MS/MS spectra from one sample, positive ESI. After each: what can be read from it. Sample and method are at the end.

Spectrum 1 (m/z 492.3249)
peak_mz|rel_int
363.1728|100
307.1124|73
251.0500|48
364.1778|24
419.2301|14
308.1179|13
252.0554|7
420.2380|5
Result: Tentatively bis(2,4-ditert-butylphenyl) hydrogen phosphate, CC(C)(C)c1ccc(OP(=O)(O)Oc2ccc(C(C)(C)C)cc2C(C)(C)C)c(C(C)(C)C)c1 (C28H43O4P, [M+NH4]+). RT = 9.2 min.
Peaks: 307.1124: C16H20O4P+; 363.1728: C20H28O4P+
Ranked candidates for C28H43O4P [M+NH4]+: bis(2,4-ditert-butylphenyl) hydrogen phosphate, CC(C)(C)c1ccc(OP(=O)(O)Oc2ccc(C(C)(C)C)cc2C(C)(C)C)c(C(C)(C)C)c1 (0.64); bis(2,6-ditert-butylphenyl) hydrogen phosphate, CC(C)(C)c1cccc(C(C)(C)C)c1OP(=O)(O)Oc1c(C(C)(C)C)cccc1C(C)(C)C (0.04); bis(3,5-ditert-butylphenyl) hydrogen phosphate, CC(C)(C)c1cc(OP(=O)(O)Oc2cc(C(C)(C)C)cc(C(C)(C)C)c2)cc(C(C)(C)C)c1 (0.03); something else (0.29)

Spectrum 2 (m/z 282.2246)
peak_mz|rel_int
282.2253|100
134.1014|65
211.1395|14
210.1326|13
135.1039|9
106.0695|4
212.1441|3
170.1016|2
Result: Tentative composition C17H32NS+. RT = 9.2 min.
Peaks: 106.0695: C4H12NS+; 134.1014: C6H16NS+; 210.1326: C12H20NS+ (loss of C5H12); 282.2253: precursor

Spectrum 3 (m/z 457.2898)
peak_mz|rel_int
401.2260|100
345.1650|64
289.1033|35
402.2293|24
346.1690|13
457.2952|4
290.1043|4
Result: Tentative composition C28H42O3P+. This scan alone may not settle the call. RT = 9.9 min.
Peaks: 289.1033: C16H18O3P+; 345.1650: C20H26O3P+; 401.2260: C24H34O3P+ (loss of C4H8)
Ranked candidates for C28H41O3P [M+H]+: CC(C)(C)c1cc(C(C)(C)C)c2op(O)oc3c(C(C)(C)C)cc(C(C)(C)C)cc3c2c1 (0.17); something else (0.83)

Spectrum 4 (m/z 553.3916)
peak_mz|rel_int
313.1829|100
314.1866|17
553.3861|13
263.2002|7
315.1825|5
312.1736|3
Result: Ion C30H58NaO5S+, likely [M+Na]+ of C30H58O5S; structure open. RT = 11.4 min.
Ranked candidates for C30H58O5S [M+Na]+: Didodecyl 3,3'-sulphinylbispropionate, CCCCCCCCCCCCOC(=O)CC[S+]([O-])CCC(=O)OCCCCCCCCCCCC (0.37); something else (0.63)

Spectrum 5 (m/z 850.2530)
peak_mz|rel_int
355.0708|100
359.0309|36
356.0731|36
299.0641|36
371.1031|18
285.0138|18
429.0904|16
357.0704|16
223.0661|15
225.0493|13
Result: Likely siloxane background ion. RT = 11.6 min

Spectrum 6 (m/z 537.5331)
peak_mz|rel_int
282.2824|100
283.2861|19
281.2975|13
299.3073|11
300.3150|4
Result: Tentatively N-[2-(hexadecanoylamino)ethyl]hexadecanamide, CCCCCCCCCCCCCCCC(=O)NCCNC(=O)CCCCCCCCCCCCCCC or a related isomer (C34H68N2O2, [M+H]+). RT = 11.6 min.
Peaks: 281.2975: C18H37N2+; 282.2824: C18H36NO+; 299.3073: C18H39N2O+
Ranked candidates for C34H68N2O2 [M+H]+: N-[2-(hexadecanoylamino)ethyl]hexadecanamide, CCCCCCCCCCCCCCCC(=O)NCCNC(=O)CCCCCCCCCCCCCCC (0.68); something else (0.32)

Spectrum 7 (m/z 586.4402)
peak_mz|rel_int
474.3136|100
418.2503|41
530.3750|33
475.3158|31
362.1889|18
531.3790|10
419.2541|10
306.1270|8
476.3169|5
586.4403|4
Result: Ion C36H61NO3P+, likely [M+H]+ of C36H60NO3P; structure open. RT = 11.8 min.
Peaks: 362.1889: C20H29NO3P+; 418.2503: C24H37NO3P+; 474.3136: C28H45NO3P+; 530.3750: C32H53NO3P+ (loss of C4H8); 586.4403: precursor
Ranked candidates for C36H60NO3P [M+H]+: CCCCN(CCCC)P(=O)(Oc1ccc(C(C)(C)C)cc1C(C)(C)C)Oc1ccc(C(C)(C)C)cc1C(C)(C)C (in silico) (0.11); CC(C)(C)c1cc(C(C)(C)C)c(OP(N)(=O)Oc2c(C(C)(C)C)cc(C(C)(C)C)cc2C(C)(C)C)c(C(C)(C)C)c1 (in silico) (0.03); something else (0.86)

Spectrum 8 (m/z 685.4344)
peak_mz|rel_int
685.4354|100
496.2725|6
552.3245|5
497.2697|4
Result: Tentative composition C42H63NaO4P+. Another ion of the same compound would help confirm this. RT = 12.3 min

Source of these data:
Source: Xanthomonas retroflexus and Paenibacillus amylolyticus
Mass spectrometer: microTOF LC
Study design: Two co-isolated soil bacteria, Xanthomonas retroflexus and Paenibacillus amylolyticus, were spotted on agar alone or side by side. Agar plugs across the colonies and the interaction zone were extracted and analysed by LC-MS/MS metabolomics at 24 and 48 hours to see how the interaction changes the local chemistry.
This injection: medium: 50% tryptic soy agar; extract: pooled methanol, butanol and ethyl acetate; treatment: co-culture interaction zone; time: 24 h
Data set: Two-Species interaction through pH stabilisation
